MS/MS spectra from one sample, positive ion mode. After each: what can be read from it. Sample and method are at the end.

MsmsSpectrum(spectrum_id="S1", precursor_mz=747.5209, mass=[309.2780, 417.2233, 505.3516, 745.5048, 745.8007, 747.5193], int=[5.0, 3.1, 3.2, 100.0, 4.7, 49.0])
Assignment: Ion formula probably C38H76NaO12+. This scan alone may not settle the call. Observed at 481 s.

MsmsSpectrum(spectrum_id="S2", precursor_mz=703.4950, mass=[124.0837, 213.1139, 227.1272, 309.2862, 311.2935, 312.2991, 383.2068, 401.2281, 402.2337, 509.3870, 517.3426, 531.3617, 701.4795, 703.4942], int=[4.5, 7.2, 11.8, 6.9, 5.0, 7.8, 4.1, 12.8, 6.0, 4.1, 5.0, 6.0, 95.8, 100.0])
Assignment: Ion formula probably C36H72NaO11+. This scan alone may not settle the call. Observed at 482 s.

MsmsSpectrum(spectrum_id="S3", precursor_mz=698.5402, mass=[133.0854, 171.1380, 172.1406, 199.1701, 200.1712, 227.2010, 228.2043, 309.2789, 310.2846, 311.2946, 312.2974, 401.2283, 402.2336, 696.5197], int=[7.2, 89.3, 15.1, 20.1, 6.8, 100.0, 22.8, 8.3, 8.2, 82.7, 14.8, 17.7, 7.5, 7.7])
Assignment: Ion formula probably C36H76NO11+. (p = 0.65). Observed at 483 s.
Fragment ions: 133.0854 C6H13O3+; 171.1380 C10H19O2+; 199.1701 C12H23O2+; 227.2010 C14H27O2+; 309.2789 C20H37O2+; 311.2946 C20H39O2+

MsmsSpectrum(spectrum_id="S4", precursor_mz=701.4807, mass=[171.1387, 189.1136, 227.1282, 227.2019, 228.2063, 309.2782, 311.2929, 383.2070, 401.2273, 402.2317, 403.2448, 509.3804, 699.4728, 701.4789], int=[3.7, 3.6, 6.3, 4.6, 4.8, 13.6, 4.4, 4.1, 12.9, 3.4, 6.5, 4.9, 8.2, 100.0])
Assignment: Ion formula C36H70NaO11+; adduct and structure open. Another ion of the same compound would help confirm this. Observed at 484 s.

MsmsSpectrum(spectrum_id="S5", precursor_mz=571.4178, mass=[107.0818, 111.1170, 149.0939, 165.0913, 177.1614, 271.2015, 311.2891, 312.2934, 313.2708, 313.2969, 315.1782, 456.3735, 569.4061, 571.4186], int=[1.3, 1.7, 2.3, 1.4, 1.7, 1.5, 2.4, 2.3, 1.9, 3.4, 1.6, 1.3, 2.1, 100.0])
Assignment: Ion formula probably C30H60NaO8+. Another ion of the same compound would help confirm this. Observed at 486 s.

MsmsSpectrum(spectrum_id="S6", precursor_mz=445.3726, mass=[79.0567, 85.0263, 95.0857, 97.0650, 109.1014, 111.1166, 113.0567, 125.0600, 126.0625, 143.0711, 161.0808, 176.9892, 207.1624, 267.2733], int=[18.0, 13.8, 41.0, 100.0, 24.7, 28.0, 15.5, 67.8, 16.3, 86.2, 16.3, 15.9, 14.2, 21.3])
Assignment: By mass alone: 143.0711 C7H11O3+, 111.1166 C8H15+, 109.1014 C8H13+, 95.0857 C7H11+. Observed at 487 s.

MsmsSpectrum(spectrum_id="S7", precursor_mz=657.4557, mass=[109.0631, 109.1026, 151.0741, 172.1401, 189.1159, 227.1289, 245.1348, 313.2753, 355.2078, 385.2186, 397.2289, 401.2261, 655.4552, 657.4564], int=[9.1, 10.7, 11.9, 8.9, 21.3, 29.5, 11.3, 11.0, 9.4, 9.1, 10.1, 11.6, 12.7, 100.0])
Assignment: Ion formula probably C36H65O10+. This scan alone may not settle the call. Observed at 488 s.

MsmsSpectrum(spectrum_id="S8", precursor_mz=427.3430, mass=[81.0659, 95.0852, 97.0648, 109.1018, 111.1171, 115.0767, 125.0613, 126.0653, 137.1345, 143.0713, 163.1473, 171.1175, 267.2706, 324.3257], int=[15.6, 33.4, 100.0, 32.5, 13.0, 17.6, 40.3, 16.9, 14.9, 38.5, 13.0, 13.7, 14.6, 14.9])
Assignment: Ion formula probably C25H47O5+. (p = 0.54). Observed at 489 s.
Fragment ions: 95.0852 C7H11+; 97.0648 C6H9O+; 109.1018 C8H13+; 111.1171 C8H15+; 143.0713 C7H11O3+; 163.1473 C12H19+; 171.1175 C13H15+

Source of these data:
Organism or sample type: Homo sapiens
Instrument: maXis
Preparation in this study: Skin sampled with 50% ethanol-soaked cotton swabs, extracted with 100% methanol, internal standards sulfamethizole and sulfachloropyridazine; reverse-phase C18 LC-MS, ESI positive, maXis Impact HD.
Run details: extract: methanol 100%; clinical group: transplant recipients, chronic illness; method: reverse phase C18, ESI positive, maXis Impact HD; treatment: immunosuppressant therapy after organ transplant; material: hand skin swab; time: lab visit; side: Right
Dataset: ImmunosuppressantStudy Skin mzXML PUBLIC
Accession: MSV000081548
